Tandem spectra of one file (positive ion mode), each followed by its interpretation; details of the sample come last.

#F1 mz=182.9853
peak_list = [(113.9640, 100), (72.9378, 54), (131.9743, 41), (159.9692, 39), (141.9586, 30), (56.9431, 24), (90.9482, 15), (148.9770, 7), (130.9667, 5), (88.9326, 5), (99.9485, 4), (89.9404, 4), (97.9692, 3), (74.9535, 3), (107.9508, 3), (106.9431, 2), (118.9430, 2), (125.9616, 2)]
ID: Likely inorganic or metal-containing ion. (p = 0.80). Retention time: 16.9 min.

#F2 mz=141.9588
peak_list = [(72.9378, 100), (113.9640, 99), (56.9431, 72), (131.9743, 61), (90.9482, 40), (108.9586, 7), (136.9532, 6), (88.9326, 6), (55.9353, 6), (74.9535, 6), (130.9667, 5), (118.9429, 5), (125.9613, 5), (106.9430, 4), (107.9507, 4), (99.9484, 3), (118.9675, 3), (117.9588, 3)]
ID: Likely inorganic or metal-containing ion. (p = 0.80). Retention time: 16.9 min.

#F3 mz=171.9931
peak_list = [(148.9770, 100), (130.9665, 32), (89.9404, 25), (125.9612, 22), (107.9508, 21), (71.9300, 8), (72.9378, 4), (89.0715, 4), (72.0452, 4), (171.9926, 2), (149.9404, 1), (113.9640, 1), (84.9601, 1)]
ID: Likely inorganic or metal-containing ion. (p = 0.80). Retention time: 16.9 min.

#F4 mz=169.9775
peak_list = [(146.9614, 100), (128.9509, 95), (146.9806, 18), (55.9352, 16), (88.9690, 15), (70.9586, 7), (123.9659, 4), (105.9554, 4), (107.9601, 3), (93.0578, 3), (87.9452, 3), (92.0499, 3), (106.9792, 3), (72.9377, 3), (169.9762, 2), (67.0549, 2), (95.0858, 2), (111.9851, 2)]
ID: Likely inorganic or metal-containing ion. (p = 0.80). Retention time: 16.9 min.

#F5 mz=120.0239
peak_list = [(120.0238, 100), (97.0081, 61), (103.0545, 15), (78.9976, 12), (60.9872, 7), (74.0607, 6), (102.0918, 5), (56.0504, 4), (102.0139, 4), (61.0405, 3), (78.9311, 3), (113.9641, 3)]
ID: Unknown. Retention time: 16.9 min.

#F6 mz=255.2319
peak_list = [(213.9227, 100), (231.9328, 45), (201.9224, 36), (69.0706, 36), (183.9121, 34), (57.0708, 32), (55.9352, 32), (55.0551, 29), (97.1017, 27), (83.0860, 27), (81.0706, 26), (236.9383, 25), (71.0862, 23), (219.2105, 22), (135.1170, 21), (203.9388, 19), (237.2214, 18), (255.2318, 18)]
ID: Ion formula C16H31O2+; adduct and structure open. (p = 0.99). Retention time: 16.9 min.
Peak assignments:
m/z 55.0551 C4H7+
m/z 57.0708 C4H9+
m/z 69.0706 C5H9+
m/z 71.0862 C5H11+
m/z 81.0706 C6H9+
m/z 83.0860 C6H11+
m/z 97.1017 C7H13+
m/z 135.1170 C10H15+
m/z 237.2214 C16H29O+ loss of H2O
m/z 255.2318 C16H31O2+ precursor

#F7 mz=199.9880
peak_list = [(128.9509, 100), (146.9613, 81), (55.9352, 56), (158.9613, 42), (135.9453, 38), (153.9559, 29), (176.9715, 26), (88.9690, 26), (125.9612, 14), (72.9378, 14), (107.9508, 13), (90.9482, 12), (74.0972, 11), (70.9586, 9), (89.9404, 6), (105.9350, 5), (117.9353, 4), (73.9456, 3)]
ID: Likely inorganic or metal-containing ion. (p = 0.80). Retention time: 16.9 min.

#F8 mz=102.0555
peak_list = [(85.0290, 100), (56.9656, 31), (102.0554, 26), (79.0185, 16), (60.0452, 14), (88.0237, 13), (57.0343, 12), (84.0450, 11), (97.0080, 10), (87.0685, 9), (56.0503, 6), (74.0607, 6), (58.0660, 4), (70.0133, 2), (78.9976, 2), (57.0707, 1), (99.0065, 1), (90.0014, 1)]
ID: Likely formula C4H7NO2 ([M+H]+, ion C4H8NO2+). (p = 0.75). Retention time: 16.9 min.
Chance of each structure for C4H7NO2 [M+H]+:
Acetoacetamide, CC(=O)CC(N)=O (0.17)
not listed (0.83)
Peak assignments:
m/z 56.0503 C3H6N+ loss of CH2O2
m/z 57.0343 C3H5O+ loss of CH3NO
m/z 60.0452 C2H6NO+ loss of C2H2O
m/z 74.0607 C3H8NO+ loss of CO
m/z 84.0450 C4H6NO+ loss of H2O
m/z 85.0290 C4H5O2+ loss of NH3
m/z 102.0554 C4H8NO2+ precursor

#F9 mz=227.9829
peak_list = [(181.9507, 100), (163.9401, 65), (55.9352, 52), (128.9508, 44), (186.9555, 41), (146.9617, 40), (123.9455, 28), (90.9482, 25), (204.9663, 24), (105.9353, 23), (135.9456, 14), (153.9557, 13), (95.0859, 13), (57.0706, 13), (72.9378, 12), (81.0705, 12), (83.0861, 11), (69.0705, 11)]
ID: Likely inorganic or metal-containing ion. (p = 0.80). Retention time: 16.9 min.

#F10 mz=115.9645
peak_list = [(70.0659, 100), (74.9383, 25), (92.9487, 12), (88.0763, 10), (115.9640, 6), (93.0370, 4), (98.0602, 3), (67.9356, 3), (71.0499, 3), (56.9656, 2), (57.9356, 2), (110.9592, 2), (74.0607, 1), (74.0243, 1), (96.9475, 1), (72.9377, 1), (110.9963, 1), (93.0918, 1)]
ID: Likely nickel adduct ion: NiC2H4NO+. A better scan would help confirm this. (p = 0.81). Retention time: 16.9 min.

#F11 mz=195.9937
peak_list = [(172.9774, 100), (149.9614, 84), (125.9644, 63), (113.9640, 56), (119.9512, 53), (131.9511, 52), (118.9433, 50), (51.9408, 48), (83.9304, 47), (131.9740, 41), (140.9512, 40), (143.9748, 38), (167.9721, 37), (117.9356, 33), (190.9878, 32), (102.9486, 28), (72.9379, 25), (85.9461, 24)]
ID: Likely inorganic or metal-containing ion. (p = 0.80). Retention time: 16.9 min.

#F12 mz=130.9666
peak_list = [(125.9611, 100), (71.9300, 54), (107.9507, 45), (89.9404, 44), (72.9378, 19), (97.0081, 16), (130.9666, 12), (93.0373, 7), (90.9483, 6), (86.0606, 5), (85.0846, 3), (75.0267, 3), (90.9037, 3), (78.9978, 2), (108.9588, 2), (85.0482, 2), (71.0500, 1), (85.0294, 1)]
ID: Likely inorganic or metal-containing ion. (p = 0.80). Retention time: 16.9 min.

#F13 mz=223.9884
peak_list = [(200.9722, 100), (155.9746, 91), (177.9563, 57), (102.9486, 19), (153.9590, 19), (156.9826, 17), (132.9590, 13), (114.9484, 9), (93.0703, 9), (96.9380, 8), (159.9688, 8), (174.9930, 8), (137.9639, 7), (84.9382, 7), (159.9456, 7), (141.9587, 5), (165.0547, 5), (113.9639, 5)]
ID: Likely inorganic or metal-containing ion. (p = 0.80). Retention time: 16.9 min.

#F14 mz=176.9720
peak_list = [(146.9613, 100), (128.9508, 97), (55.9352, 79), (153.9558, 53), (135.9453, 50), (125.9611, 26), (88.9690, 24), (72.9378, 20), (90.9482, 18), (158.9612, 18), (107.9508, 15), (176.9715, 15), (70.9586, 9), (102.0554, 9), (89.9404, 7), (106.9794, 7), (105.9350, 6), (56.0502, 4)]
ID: Likely inorganic or metal-containing ion. (p = 0.80). Retention time: 16.9 min.

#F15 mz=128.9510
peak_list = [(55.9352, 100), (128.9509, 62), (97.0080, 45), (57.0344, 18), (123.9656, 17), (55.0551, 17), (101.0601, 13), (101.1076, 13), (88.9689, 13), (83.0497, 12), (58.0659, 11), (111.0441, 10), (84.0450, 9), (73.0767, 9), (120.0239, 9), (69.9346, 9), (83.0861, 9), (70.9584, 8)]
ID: Likely inorganic or metal-containing ion. A better scan would help confirm this. (p = 0.78). Retention time: 16.9 min.

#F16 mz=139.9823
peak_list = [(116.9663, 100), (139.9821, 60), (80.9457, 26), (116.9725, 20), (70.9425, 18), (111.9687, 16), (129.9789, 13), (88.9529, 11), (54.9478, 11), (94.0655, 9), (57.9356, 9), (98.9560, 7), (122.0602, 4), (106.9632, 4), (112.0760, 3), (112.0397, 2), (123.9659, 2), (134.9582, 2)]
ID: Likely inorganic or metal-containing ion. (p = 0.80). Retention time: 17.0 min.

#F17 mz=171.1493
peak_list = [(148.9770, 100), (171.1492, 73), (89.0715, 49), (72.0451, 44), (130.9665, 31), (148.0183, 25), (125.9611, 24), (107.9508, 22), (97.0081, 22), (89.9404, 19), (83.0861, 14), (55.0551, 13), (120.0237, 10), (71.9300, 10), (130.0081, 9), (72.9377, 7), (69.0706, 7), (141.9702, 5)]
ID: Best ion formula, uncertain: C9H19N2O+. Some main peaks are unassigned, so the spectrum may be mixed. Retention time: 17.0 min.

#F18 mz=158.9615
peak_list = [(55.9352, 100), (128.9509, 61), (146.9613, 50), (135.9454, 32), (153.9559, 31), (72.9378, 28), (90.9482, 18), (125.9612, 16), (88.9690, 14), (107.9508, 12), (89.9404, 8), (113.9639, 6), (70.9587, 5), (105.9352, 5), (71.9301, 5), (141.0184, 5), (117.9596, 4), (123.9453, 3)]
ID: Likely inorganic or metal-containing ion. (p = 0.80). Retention time: 17.0 min.

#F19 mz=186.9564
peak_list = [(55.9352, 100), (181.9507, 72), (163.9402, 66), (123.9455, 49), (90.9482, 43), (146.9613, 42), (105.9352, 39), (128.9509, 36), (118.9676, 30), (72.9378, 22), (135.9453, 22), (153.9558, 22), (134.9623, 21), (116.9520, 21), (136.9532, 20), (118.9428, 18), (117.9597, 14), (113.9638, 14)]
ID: Likely inorganic or metal-containing ion. (p = 0.80). Retention time: 17.0 min.

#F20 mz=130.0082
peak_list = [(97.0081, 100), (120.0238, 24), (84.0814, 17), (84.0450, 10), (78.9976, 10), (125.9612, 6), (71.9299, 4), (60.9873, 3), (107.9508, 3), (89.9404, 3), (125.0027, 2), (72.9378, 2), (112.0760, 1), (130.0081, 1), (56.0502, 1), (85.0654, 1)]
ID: Likely aluminium adduct ion: AlC3H5NO3+. (p = 0.52). Retention time: 17.0 min.

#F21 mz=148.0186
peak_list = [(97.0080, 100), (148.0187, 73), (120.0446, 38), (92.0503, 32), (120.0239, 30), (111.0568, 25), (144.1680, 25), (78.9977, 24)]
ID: Neutral losses: CO to 120.0239. Retention time: 17.0 min.

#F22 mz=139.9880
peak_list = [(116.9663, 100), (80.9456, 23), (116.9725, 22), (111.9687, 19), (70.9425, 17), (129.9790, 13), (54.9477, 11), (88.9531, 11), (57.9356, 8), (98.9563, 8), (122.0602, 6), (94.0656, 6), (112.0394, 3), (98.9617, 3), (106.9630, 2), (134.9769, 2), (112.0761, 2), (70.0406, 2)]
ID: Likely inorganic or metal-containing ion. (p = 0.80). Retention time: 17.0 min.

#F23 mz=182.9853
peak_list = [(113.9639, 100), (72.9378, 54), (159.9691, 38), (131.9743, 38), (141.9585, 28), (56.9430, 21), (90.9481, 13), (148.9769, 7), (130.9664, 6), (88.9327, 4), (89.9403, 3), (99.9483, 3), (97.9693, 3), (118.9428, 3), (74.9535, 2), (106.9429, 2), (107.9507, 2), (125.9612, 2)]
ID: Likely inorganic or metal-containing ion. (p = 0.80). Retention time: 17.0 min.

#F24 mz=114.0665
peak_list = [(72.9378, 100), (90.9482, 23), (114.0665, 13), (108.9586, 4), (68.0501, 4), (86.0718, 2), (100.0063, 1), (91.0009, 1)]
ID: Best ion formula, uncertain: C4H8N3O+. Some main peaks are unassigned, so the spectrum may be mixed. Retention time: 17.0 min.

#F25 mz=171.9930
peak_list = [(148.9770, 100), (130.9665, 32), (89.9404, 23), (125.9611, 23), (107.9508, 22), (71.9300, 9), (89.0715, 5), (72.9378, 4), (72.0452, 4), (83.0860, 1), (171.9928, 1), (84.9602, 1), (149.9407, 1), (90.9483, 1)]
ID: Likely inorganic or metal-containing ion. (p = 0.80). Retention time: 17.0 min.

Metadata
Organism or sample type: Homo sapiens
Study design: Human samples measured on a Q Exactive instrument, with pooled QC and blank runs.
Method: Q Exactive
Title: data grenoble-08-06-2020-blabla
Repository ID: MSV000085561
